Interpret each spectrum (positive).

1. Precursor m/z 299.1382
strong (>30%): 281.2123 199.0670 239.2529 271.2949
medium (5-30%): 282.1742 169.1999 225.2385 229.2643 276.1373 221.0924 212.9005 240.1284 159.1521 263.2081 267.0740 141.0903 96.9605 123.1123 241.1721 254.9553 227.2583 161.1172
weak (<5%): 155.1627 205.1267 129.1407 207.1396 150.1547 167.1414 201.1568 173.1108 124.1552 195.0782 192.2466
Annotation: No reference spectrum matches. No confident formula. Mass differences fit C6H6 to 221.0924. Small ions: 161.1172 C8H17O3+. It comes off at 2.9 min.

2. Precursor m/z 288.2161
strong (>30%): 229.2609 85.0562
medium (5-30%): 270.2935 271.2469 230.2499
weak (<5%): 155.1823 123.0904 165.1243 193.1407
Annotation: Tentative composition C15H30NO4+. This scan alone may not settle the call. Much of the strong signal is not assigned to this ion. It comes off at 2.9 min.

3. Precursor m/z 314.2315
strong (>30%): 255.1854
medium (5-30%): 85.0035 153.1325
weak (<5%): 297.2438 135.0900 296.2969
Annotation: Tentative composition C17H32NO4+. This scan alone may not settle the call. It comes off at 3.0 min.

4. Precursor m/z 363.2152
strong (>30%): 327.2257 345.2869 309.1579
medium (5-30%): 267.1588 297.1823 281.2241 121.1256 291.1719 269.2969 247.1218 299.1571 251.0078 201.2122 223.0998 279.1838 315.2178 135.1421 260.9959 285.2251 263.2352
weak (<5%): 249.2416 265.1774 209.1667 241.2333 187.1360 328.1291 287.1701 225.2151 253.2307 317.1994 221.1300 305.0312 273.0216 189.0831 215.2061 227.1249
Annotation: Composition C21H31O5+; not identified further. This scan alone may not settle the call. Much of the strong signal is not assigned to this ion. It comes off at 3.0 min.

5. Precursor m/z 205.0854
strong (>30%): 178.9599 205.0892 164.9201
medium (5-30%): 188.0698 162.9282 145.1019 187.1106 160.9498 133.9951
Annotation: Reads as inorganic or metal-containing ion. Confidence 0.80. It comes off at 3.0 min.

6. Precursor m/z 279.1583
strong (>30%): 149.0230 [C8H5O3+]
medium (5-30%): 262.1794 252.9271
weak (<5%): 220.9714 243.2081 162.9285 95.0849 170.9246 121.1000 261.2220 125.8557 215.9303 176.8343 97.1243
Annotation: Composition C16H23O4+; not identified further. This scan alone may not settle the call. Confidence 0.95. It comes off at 3.1 min.
Candidates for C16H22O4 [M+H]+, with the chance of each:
- Dibutyl phthalate, CCCCOC(=O)c1ccccc1C(=O)OCCCC: 0.24
- Diisobutyl phthalate, CC(C)COC(=O)c1ccccc1C(=O)OCC(C)C: 0.05
- Octyl hydrogen phthalate, CCCCCCCCOC(=O)c1ccccc1C(=O)O: 0.04
- none of these: 0.67

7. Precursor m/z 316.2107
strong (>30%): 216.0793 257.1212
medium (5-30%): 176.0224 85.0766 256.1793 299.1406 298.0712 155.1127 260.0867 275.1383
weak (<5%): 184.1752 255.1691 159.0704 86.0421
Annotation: Tentative composition C16H30NO5+. This scan alone may not settle the call. Much of the strong signal is not assigned to this ion. It comes off at 3.1 min.

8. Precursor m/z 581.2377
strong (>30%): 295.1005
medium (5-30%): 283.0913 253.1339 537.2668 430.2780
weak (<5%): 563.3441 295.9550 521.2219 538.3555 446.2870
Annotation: Tentative composition C33H33N4O6+. This scan alone may not settle the call. It comes off at 3.2 min.

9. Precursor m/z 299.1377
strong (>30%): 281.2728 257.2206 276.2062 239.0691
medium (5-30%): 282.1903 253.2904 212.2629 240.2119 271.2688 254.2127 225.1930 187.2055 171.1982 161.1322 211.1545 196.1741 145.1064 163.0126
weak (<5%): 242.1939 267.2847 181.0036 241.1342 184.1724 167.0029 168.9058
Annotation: Tentative composition C17H19N2O3+. This scan alone may not settle the call. Much of the strong signal is not assigned to this ion. It comes off at 3.3 min.

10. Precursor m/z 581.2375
strong (>30%): 295.0674 [C11H11N4O6+]
medium (5-30%): 537.3558 253.1703 [C17H21N2+] 563.2252 [C33H31N4O5+] 283.0767
weak (<5%): 446.0066 538.2665 564.2877 297.2401 523.1058 393.7510 296.1239
Annotation: Tentative composition C33H33N4O6+. This scan alone may not settle the call. Confidence 0.73. It comes off at 3.5 min.

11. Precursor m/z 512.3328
strong (>30%): 184.0729 [C5H15NO4P+] 104.1066 [C5H14NO+] 512.3329 [precursor]
medium (5-30%): 494.3229 [C24H49NO7P+]
weak (<5%): 258.1094
Annotation: A weak lead: LPC 16:0;O, C24H50NO8P, [M+H]+. Confidence 0.99. It comes off at 3.6 min.

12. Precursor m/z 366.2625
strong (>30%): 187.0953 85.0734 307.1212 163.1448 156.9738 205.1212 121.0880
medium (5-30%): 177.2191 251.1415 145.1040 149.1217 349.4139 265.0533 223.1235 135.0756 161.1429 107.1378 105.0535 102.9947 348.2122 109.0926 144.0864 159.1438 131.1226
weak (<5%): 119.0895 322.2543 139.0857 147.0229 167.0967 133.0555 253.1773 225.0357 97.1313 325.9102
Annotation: Tentative composition C21H36NO4+. Much of the strong signal is not assigned to this ion. It comes off at 3.6 min.

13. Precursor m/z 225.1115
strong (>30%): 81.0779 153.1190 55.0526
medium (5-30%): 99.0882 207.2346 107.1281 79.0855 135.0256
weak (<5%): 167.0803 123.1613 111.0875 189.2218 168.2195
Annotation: Tentative composition C12H17O4+. This scan alone may not settle the call. Much of the strong signal is not assigned to this ion. It comes off at 3.7 min.

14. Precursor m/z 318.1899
strong (>30%): 113.0593 [C6H9O2+]
medium (5-30%): 225.1133 236.8927 144.9270 257.9988
Annotation: Ion C15H28NO6+, likely [M+NH4]+ of C15H24O6; structure open. This scan alone may not settle the call. Confidence 0.86. It comes off at 3.7 min.

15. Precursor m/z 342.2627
strong (>30%): 283.2258 [C17H31O3+]
medium (5-30%): 85.0594 163.1629
weak (<5%): 199.2123 157.0857 284.0014
Annotation: Tentative composition C19H36NO4+. This scan alone may not settle the call. Confidence 0.70. It comes off at 3.7 min.

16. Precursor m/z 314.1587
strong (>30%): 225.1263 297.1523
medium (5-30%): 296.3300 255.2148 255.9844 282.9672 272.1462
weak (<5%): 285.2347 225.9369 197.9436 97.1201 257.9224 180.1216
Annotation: Tentative composition C15H24NO6+. This scan alone may not settle the call. Much of the strong signal is not assigned to this ion. It comes off at 3.7 min.

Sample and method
Organism: Homo sapiens
Mass spectrometer: LTQ Velos ETD
Sample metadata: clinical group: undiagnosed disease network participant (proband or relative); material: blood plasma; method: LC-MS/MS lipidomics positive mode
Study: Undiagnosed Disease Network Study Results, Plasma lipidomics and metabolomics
